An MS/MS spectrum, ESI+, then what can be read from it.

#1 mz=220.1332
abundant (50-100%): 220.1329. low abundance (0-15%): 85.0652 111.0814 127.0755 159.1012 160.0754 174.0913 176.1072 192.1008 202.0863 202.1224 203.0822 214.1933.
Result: Tentative composition C13H18NO2+. Observed at 1.5 min.
Peaks: 220.1329 C13H18NO2+ (precursor); 202.1224 C13H16NO+; 176.1072 C11H14NO+; 174.0913 C11H12NO+; 160.0754 C10H10NO+; 127.0755 C7H11O2+; 111.0814 C7H11O+; 85.0652 C5H9O+

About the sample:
Source given for the study: environmental samples
Acquired on: Q Exactive
Material: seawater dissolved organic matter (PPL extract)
Setting: shipboard incubation experiment
Method: LC-MS/MS positive mode, Q Exactive
Study: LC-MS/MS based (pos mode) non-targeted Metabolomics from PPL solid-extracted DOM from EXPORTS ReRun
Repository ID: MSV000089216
